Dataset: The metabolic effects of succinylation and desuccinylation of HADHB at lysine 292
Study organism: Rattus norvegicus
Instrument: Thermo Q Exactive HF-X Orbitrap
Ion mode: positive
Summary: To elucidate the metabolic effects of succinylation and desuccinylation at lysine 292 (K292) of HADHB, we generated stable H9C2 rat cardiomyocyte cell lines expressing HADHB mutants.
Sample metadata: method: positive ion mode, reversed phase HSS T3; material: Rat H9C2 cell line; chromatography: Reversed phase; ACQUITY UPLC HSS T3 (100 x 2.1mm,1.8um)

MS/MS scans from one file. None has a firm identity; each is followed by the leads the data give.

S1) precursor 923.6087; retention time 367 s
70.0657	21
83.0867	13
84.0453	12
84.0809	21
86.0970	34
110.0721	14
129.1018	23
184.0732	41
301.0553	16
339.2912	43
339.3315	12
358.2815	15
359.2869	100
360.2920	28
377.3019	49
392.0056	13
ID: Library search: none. No formula scored well. Fragments with one fitting formula: 86.0970 C5H12N+, 84.0809 C5H10N+, 70.0657 C4H8N+.

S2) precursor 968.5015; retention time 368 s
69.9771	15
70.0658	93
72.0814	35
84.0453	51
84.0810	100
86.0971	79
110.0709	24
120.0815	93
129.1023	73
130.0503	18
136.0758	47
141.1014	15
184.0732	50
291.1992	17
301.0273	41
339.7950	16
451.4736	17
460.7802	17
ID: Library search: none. No formula scored well. Fragments with one fitting formula: 136.0758 C8H10NO+, 130.0503 C5H8NO3+, 110.0709 C5H8N3+, 86.0971 C5H12N+, 84.0810 C5H10N+, 72.0814 C4H10N+, 70.0658 C4H8N+.

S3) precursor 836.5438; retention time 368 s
67.0549	93	C5H7+
71.0860	63	C5H11+
79.0550	54	C6H7+
81.0705	77	C6H9+
83.0867	38
85.1015	49	C6H13+
86.0972	68	C5H12N+
91.0551	83	C7H7+
93.0703	64	C7H9+
95.0860	89	C7H11+
105.0698	47	C8H9+
109.1017	57	C8H13+
117.0698	34	C9H9+
119.0862	34	C9H11+
131.0849	43	C10H11+
145.1016	35	C11H13+
184.0735	100	C5H15NO4P+
301.0441	54
ID: C46H79NO10P+; most likely C46H78NO10P as [M+H]+. No structure assigned. Class: Glycerophospholipids. Confidence 0.90.

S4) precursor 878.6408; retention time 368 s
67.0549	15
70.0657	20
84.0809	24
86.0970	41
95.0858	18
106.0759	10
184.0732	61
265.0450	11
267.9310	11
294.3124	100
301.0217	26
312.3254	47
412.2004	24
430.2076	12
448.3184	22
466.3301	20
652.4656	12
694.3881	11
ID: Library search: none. No formula scored well. Fragments with one fitting formula: 95.0858 C7H11+, 86.0970 C5H12N+, 84.0809 C5H10N+, 70.0657 C4H8N+, 67.0549 C5H7+.

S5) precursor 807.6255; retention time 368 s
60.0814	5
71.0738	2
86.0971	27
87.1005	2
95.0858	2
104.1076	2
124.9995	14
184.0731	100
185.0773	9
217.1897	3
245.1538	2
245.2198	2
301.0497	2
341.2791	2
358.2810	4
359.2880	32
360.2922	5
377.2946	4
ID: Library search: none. No formula scored well. Fragments with one fitting formula: 86.0971 C5H12N+, 60.0814 C3H10N+.

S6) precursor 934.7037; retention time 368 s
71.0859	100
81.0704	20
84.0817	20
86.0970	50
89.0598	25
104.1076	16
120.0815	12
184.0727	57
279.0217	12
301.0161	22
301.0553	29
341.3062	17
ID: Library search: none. No formula scored well. Fragments with one fitting formula: 104.1076 C5H14NO+, 89.0598 C4H9O2+, 86.0970 C5H12N+, 81.0704 C6H9+, 71.0859 C5H11+.

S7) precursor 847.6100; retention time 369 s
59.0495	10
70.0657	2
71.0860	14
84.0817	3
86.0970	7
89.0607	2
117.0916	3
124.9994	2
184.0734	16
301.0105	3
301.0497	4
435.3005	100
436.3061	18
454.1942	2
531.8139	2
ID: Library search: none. No formula scored well. Fragments with one fitting formula: 86.0970 C5H12N+, 71.0860 C5H11+, 59.0495 C3H7O+.

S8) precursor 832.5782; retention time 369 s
59.0496	3
60.0815	3
69.0704	3
70.0657	5	C4H8N+
71.0860	6	C5H11+
72.0814	3
86.0971	29	C5H12N+
89.0598	3
98.9841	3
124.9995	15	C2H6O4P+
127.0988	3
184.0732	100	C5H15NO4P+
185.0745	3
299.0578	3
301.0553	6
371.3084	3
610.4218	3
710.3936	3
ID: Probably PC 40:7, C48H82NO8P, as [M+H]+. Confidence 0.89.
